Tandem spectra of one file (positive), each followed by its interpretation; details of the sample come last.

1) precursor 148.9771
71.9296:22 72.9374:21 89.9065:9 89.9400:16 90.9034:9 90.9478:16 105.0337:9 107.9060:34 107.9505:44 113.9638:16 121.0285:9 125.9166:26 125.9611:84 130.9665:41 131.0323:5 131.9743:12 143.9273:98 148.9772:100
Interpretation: Likely inorganic or metal-containing ion. (p = 0.80). It comes off at 6.5 min.

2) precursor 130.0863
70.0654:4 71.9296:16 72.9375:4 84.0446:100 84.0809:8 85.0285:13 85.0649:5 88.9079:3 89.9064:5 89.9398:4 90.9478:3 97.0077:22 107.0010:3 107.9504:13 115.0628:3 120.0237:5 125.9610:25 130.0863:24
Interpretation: C6H12NO2+; most likely C6H11NO2 as [M+H]+. No structure assigned. (p = 0.85). It comes off at 6.7 min.
Fragment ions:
  84.0446 C4H6NO+ loss of C2H6O
  84.0809 C5H10N+ loss of CH2O2
  85.0285 C4H5O2+ loss of C2H7N
  85.0649 C5H9O+ loss of CH3NO
  130.0863 precursor

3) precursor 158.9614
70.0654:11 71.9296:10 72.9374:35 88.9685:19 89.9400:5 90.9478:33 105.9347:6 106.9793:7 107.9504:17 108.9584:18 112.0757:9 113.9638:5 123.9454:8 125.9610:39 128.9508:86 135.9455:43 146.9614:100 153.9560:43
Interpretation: Likely inorganic or metal-containing ion. (p = 0.80). It comes off at 6.7 min.

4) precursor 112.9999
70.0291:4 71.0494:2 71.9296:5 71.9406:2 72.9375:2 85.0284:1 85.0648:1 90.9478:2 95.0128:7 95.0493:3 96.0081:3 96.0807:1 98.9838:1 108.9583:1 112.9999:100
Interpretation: Ion formula probably CH6O4P+. It comes off at 6.3 min.

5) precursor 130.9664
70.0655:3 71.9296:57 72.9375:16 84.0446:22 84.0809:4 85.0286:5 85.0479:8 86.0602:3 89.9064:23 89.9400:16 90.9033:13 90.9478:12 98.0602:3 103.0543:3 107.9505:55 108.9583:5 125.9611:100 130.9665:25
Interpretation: Likely inorganic or metal-containing ion. (p = 0.80). It comes off at 6.4 min.

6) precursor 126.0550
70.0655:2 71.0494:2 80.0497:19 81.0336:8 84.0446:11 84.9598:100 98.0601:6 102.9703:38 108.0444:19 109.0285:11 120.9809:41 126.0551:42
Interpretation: C6H8NO2+; most likely C6H7NO2 as [M+H]+. No structure assigned. Much of the strong signal is not assigned to this ion. It comes off at 6.3 min.

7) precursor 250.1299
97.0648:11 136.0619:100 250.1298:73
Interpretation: C11H16N5O2+; most likely C11H15N5O2 as [M+H]+. No structure assigned. (p = 0.80). It comes off at 6.5 min.
Ranked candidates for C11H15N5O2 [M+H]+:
  Nc1ncnc2c1ncn2C1CC(CO)C1CO (0.13)
  4-(6-aminopurin-9-yl)-2-(hydroxymethyl)cyclopentan-1-ol, Nc1ncnc2c1ncn2C1CC(O)C(CO)C1 (0.05)
  2-(6-aminopurin-9-yl)-5-(hydroxymethyl)cyclopentan-1-ol, Nc1ncnc2c1ncn2C1CCC(CO)C1O (0.04)
  other (0.78)
Fragment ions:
  97.0648 C6H9O+
  136.0619 C5H6N5+
  250.1298 precursor

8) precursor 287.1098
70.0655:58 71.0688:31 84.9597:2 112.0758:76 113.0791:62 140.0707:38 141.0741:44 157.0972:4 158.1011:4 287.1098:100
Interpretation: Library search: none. Formula: undetermined. Small ions: 157.0972 C7H13N2O2+, 140.0707 C7H10NO2+, 112.0758 C6H10NO+, 70.0655 C4H8N+. It comes off at 6.7 min.

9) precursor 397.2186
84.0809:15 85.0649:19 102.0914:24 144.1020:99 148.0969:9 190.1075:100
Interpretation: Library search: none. Candidate ion formulas, none certain: C16H33N2O9+ (score 0.21, explains 87%). Small ions: 148.0969 C6H14NO3+, 144.1020 C7H14NO2+, 102.0914 C5H12NO+, 85.0649 C5H9O+, 84.0809 C5H10N+. It comes off at 6.6 min.

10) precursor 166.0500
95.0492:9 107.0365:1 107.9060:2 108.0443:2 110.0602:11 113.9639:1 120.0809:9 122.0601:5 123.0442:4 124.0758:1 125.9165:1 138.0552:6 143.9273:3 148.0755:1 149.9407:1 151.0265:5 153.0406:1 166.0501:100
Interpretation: C8H8NO3+; most likely C8H7NO3 as [M+H]+. No structure assigned. (p = 0.86). It comes off at 6.2 min.
Ranked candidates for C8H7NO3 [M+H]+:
  Coixol, COc1ccc2nc(O)oc2c1 (0.45)
  5-methoxy-3H-1,3-benzoxazol-2-one, COc1ccc2oc(=O)[nH]c2c1 (0.11)
  other (0.44)
Fragment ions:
  95.0492 C6H7O+ loss of C2HNO2
  107.0365 C6H5NO+•
  108.0443 C6H6NO+ loss of C2H2O2
  110.0602 C6H8NO+ loss of C2O2
  122.0601 C7H8NO+ loss of CO2
  123.0442 C7H7O2+ loss of HNCO
  138.0552 C7H8NO2+ loss of CO
  151.0265 C7H5NO3+•
  166.0501 precursor

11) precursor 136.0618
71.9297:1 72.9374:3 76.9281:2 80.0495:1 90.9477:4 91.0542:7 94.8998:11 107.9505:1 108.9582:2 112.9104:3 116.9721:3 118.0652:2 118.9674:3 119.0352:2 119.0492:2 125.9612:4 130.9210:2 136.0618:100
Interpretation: Composition C5H6N5+; not identified further. It comes off at 6.6 min.

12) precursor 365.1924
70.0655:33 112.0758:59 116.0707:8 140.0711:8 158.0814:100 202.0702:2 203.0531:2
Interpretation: Ion formula probably C15H29N2O8+. (p = 0.82). It comes off at 6.2 min.
Fragment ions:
  70.0655 C4H8N+
  112.0758 C6H10NO+
  116.0707 C5H10NO2+
  140.0711 C7H10NO2+
  158.0814 C7H12NO3+

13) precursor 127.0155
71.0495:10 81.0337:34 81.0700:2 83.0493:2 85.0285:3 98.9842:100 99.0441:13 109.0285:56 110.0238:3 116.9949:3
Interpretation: [M+H]+ of C2H7O4P, probably Ethyl dihydrogen phosphate, CCOP(=O)(O)O. It comes off at 6.5 min.

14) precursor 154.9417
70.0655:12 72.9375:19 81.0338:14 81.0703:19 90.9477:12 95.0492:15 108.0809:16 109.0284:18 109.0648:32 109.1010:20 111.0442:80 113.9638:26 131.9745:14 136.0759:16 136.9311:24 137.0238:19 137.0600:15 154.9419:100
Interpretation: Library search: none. Formula: undetermined. Mass differences fit H2O to 136.9311. It comes off at 6.8 min.

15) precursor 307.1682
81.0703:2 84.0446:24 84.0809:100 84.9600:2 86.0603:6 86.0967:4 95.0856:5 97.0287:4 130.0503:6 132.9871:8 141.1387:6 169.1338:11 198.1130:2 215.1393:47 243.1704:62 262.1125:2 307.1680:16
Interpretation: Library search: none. Candidate ion formulas, none certain: C13H27N2O4S+ (score 0.51, explains 83%). If right, neutral C13H26N2O4S, [M+H]+. If C13H27N2O4S+: fragments: 243.1704 C12H23N2O3+, 215.1393 C10H19N2O3+, 169.1338 C9H17N2O+, 141.1387 C8H17N2+, 130.0503 C5H8NO3+, 97.0287 C5H5O2+, 95.0856 C7H11+, 86.0967 C5H12N+, 86.0603 C4H8NO+, 84.0809 C5H10N+, 84.0446 C4H6NO+. It comes off at 6.6 min.

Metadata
Sample origin: Solanum lycopersicum
Instrument: Q Exactive
Preparation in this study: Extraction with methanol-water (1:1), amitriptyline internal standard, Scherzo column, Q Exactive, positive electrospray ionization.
Run details: material: Leaves; extract: methanol-water (1:1); method: Scherzo column, positive ESI, Q Exactive
Data set: Tomato Endophyte Positive Mode
